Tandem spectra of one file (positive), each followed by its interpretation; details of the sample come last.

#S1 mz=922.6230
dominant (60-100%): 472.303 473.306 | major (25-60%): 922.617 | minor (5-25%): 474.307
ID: The ion is C52H86N2NaO10+. The selected precursor is its M+1 isotope peak. Confidence 0.92.

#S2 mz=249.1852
dominant (60-100%): 55.054 [C4H7+ loss of C12H18O2] 93.069 [C7H9+ loss of C9H16O2] 95.085 [C7H11+ loss of C9H14O2] 105.069 [C8H9+ loss of C8H16O2] 119.085 [C9H11+ loss of C7H14O2] | major (25-60%): 67.055 [C5H7+ loss of C11H18O2] 81.070 [C6H9+ loss of C10H16O2] 91.054 [C7H7+ loss of C9H18O2] 133.100 [C10H13+ loss of C6H12O2] 147.116 [C11H15+ loss of C5H10O2]
ID: Likely formula C16H24O2 ([M+H]+, ion C16H25O2+). Confidence 0.74.

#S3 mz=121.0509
dominant (60-100%): 121.051 [precursor] | major (25-60%): 94.040 [C4H4N3+ loss of HCN] | minor (5-25%): 52.019 [C3H2N+ loss of C2H3N3] 67.029 [C3H3N2+ loss of C2H2N2] 77.038 | trace (0-5%): 43.030 65.039 79.053 91.054
ID: Likely Purine, c1ncc2nc[nH]c2n1 (C5H4N4, [M+H]+). Confidence 0.84.
Candidates for C5H4N4 [M+H]+, with the chance of each: Purine, c1ncc2nc[nH]c2n1 0.84 | other 0.16

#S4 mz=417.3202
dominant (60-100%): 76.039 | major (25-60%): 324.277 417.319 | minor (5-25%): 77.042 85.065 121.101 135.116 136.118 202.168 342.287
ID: Neutral losses: C2H5NO2 to 342.287. Fragments with one fitting formula: 121.101 C9H13+, 85.065 C5H9O+, 76.039 C2H6NO2+.

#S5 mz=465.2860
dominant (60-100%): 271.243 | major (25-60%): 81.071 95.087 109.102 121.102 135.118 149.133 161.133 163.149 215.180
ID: Not annotated.

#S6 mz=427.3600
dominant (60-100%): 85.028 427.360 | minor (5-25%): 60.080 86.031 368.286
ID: Fragments with one fitting formula: 85.028 C4H5O2+, 60.080 C3H10N+.

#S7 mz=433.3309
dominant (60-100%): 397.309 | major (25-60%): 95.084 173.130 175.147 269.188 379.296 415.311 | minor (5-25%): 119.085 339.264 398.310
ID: Best ion formula, uncertain: C27H45O4+.

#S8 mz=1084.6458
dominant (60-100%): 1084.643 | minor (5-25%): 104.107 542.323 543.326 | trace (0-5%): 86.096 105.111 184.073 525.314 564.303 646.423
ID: Fragments with one fitting formula: 104.107 C5H14NO+, 86.096 C5H12N+.

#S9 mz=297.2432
dominant (60-100%): 43.054 [C3H7+] 69.070 [C5H9+] 95.085 [C7H11+] | major (25-60%): 55.054 [C4H7+] 57.070 [C4H9+] 71.086 [C5H11+] 81.069 [C6H9+] 83.085 [C6H11+] 85.100 [C6H13+] 97.102 [C7H13+]
ID: A weak lead: FA 18:1;O2, C18H34O4, [M+H-H2O]+. Confidence 0.51.

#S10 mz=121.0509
dominant (60-100%): 94.040 [C4H4N3+ loss of HCN] 121.050 [precursor] | minor (5-25%): 52.018 [C3H2N+ loss of C2H3N3] 67.029 [C3H3N2+ loss of C2H2N2] 77.038 91.054 | trace (0-5%): 51.022 79.054
ID: Likely Purine, c1ncc2nc[nH]c2n1 (C5H4N4, [M+H]+). Confidence 0.84.
Candidates for C5H4N4 [M+H]+, with the chance of each: Purine, c1ncc2nc[nH]c2n1 0.84 | other 0.16

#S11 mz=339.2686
dominant (60-100%): 321.258 [C24H33+ loss of H2O] 339.267 [precursor] | major (25-60%): 81.070 [C6H9+] 85.065 [C5H9O+] 109.101 [C8H13+] 125.096 [C8H13O+] 135.117 [C10H15+] 159.115 211.146 213.162
ID: Best ion formula, uncertain: C24H35O+. Confidence 0.54.
Candidates for C24H34O [M+H]+, with the chance of each: CC12CCC3C(CCC4CC(=C5C=CC=C5)CCC43C)C1CCC2O 0.15 | other 0.85

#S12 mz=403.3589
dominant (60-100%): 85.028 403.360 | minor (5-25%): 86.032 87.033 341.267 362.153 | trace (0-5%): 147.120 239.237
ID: Formula candidates: C27H47O2+ 0.34. Fragments with one fitting formula: 85.028 C4H5O2+.

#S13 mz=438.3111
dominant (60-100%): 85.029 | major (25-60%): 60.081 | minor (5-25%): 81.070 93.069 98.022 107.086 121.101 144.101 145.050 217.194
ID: Fragments with one fitting formula: 121.101 C9H13+, 107.086 C8H11+, 85.029 C4H5O2+, 81.070 C6H9+, 60.081 C3H10N+.

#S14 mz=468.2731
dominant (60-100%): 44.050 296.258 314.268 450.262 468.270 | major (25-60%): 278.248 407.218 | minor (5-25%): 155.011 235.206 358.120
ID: Formula candidates: C21H43NO8P+ 0.84; C26H39NNaO5+ 0.12. Top candidate: [M+H]+ of C21H42NO8P. If C21H43NO8P+: main product ions: 450.262 C21H41NO7P+, 407.218 C19H36O7P+, 314.268 C18H36NO3+, 296.258 C18H34NO2+, 278.248 C18H32NO+, 235.206 C16H27O+, 155.011 C3H8O5P+, 44.050 C2H6N+. Neutral losses: H2O to 450.262.

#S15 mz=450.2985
dominant (60-100%): 450.297 [precursor] | major (25-60%): 86.096 [C5H12N+] | minor (5-25%): 104.108 [C5H14NO+] 391.223 [C19H36O6P+ loss of C3H9N] | trace (0-5%): 71.073 71.086 [C5H11+] 149.032 163.015 [C5H8O4P+] 166.061 [C9H10O3+•] 329.172
ID: A weak lead: LPC 14:0, C22H46NO7P, [M+H-H2O]+. Confidence 0.58.

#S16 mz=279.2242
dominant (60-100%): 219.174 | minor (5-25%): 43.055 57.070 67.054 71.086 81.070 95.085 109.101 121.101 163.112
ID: Fragments with one fitting formula: 71.086 C5H11+, 67.054 C5H7+, 57.070 C4H9+, 43.055 C3H7+.

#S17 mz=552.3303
dominant (60-100%): 104.107 [C5H14NO+] 184.073 [C5H15NO4P+] 552.329 [precursor] | minor (5-25%): 363.094 534.318 [C26H49NO8P+ loss of H2O] | trace (0-5%): 86.096 [C5H12N+]
ID: A weak lead: LPC 18:2;O2, C26H50NO9P, [M+H]+. Confidence 0.90.

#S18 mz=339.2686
dominant (60-100%): 321.258 [C24H33+ loss of H2O] 339.267 [precursor] | minor (5-25%): 69.070 [C5H9+] 95.085 [C7H11+] 121.101 [C9H13+] 131.085 [C10H11+] 133.100 [C10H13+] 145.100 [C11H13+ loss of C13H22O] 159.115 303.196
ID: Best ion formula, uncertain: C24H35O+. Confidence 0.75.
Candidates for C24H34O [M+H]+, with the chance of each: CC12CCC3C(CCC4CC(=C5C=CC=C5)CCC43C)C1CCC2O 0.13 | other 0.87

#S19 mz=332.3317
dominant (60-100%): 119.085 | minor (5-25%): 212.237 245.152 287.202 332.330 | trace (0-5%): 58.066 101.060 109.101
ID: Formula candidates: C23H42N+ 0.62. If C23H42N+: assigned ions: 212.237 C14H30N+, 119.085 C9H11+, 109.101 C8H13+, 58.066 C3H8N+.

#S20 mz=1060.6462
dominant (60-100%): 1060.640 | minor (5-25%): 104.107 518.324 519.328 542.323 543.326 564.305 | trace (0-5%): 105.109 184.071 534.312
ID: Fragments with one fitting formula: 104.107 C5H14NO+.

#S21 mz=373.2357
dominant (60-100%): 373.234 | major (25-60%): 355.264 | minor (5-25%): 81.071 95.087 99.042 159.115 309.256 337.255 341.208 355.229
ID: Best ion formula, uncertain: C21H34NaO4+.

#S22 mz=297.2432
dominant (60-100%): 57.070 [C4H9+] 69.070 [C5H9+] 71.086 [C5H11+] 81.070 [C6H9+] 83.086 [C6H11+] 95.085 [C7H11+] 97.101 [C7H13+] | major (25-60%): 67.054 [C5H7+] 109.101 [C8H13+ loss of C10H20O3] 121.100
ID: A weak lead: MG 15:1, C18H34O4, [M+H-H2O]+. Confidence 0.53.

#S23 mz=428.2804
dominant (60-100%): 353.248 [C24H33O2+ loss of C2H5NO2] 428.279 [precursor] | major (25-60%): 292.191 [C17H26NO3+ loss of C9H12O] 335.237 [C24H31O+ loss of C2H7NO3] | minor (5-25%): 76.039 [C2H6NO2+] 158.081 [C7H12NO3+] 211.148 [C16H19+] 217.157 229.158 [C16H21O+ loss of C10H17NO3] 317.226 [C24H29+ loss of C2H9NO4]
ID: Likely formula C26H37NO4 ([M+H]+, ion C26H38NO4+). Class: Steroids and steroid derivatives. Confidence 0.73.
Candidates, with the chance of each: CC(CCC(=O)NCC(=O)O)C1CCC2C3C(O)CC4=CC(=O)CCC4(C)C3CCC12C as [M+H-H2O]+ 0.10 | CC(CCC(=O)NCC(=O)O)C1CCC2C3C=CC4=CC(=O)CCC4(C)C3CCC12C as [M+H]+ (in silico) 0.08 | other 0.82

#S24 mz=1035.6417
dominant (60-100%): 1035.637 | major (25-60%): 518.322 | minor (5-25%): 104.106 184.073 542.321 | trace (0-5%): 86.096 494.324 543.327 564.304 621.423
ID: Possibly a dimer of the ion at 518.322. Fragments with one fitting formula: 104.106 C5H14NO+, 86.096 C5H12N+.

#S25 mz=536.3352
dominant (60-100%): 104.107 [C5H14NO+] 184.073 [C5H15NO4P+] 536.334 [precursor] | minor (5-25%): 86.096 [C5H12N+] 124.999 [C2H6O4P+] 282.104 526.791 | trace (0-5%): 223.169 [C14H23O2+] 306.239 518.332
ID: A weak lead: LPC 18:2;O, C26H50NO8P, [M+H]+. Confidence 0.93.

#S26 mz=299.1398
dominant (60-100%): 299.139 [precursor] | major (25-60%): 271.144 [C16H19N2O2+ loss of CO] | minor (5-25%): 197.109 212.129 225.102 [C14H13N2O+ loss of C3H6O2] 226.111 [C14H14N2O+•] 239.118 [C15H15N2O+ loss of C2H4O2] 240.126 257.128 [C15H17N2O2+ loss of C2H2O] 284.117
ID: Best ion formula, uncertain: C17H19N2O3+. The call may need more than this one scan. Confidence 0.70.

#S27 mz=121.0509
dominant (60-100%): 121.051 [precursor] | major (25-60%): 94.040 [C4H4N3+ loss of HCN] | minor (5-25%): 52.019 [C3H2N+ loss of C2H3N3] 67.029 [C3H3N2+ loss of C2H2N2] 77.039 79.054 | trace (0-5%): 67.056 91.055 93.069
ID: Likely Purine, c1ncc2nc[nH]c2n1 (C5H4N4, [M+H]+). Confidence 0.84.
Candidates for C5H4N4 [M+H]+, with the chance of each: Purine, c1ncc2nc[nH]c2n1 0.84 | other 0.16

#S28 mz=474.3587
dominant (60-100%): 474.357 [precursor] | major (25-60%): 85.028 [C4H5O2+] 416.163 | minor (5-25%): 60.081 [C3H10N+] 67.055 [C5H7+] 81.070 [C6H9+] 95.085 [C7H11+] 107.083 | trace (0-5%): 135.116 [C10H15+] 415.169
ID: The ion is C29H48NO4+. Confidence 0.99.

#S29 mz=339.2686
dominant (60-100%): 339.267 [precursor] | major (25-60%): 321.258 [C24H33+ loss of H2O] | minor (5-25%): 81.070 [C6H9+] 107.085 [C8H11+] 119.086 [C9H11+] 133.100 135.117 [C10H15+] 211.149 225.164 [C17H21+ loss of C7H14O] 227.179 [C17H23+ loss of C7H12O]
ID: Best ion formula, uncertain: C24H35O+. Confidence 0.54.
Candidates for C24H34O [M+H]+, with the chance of each: CC12CCC3C(CCC4CC(=C5C=CC=C5)CCC43C)C1CCC2O 0.10 | other 0.90

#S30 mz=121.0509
dominant (60-100%): 121.051 [precursor] | major (25-60%): 94.040 [C4H4N3+ loss of HCN] | minor (5-25%): 67.029 [C3H3N2+ loss of C2H2N2] 77.038 | trace (0-5%): 43.029 79.054 91.054
ID: Likely Purine, c1ncc2nc[nH]c2n1 (C5H4N4, [M+H]+). Confidence 0.84.
Candidates for C5H4N4 [M+H]+, with the chance of each: Purine, c1ncc2nc[nH]c2n1 0.84 | other 0.16

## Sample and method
Organism: Homo sapiens
Instrument: 6545 Q-TOF LC/MS
This injection: dose: 40 uL injection
Study: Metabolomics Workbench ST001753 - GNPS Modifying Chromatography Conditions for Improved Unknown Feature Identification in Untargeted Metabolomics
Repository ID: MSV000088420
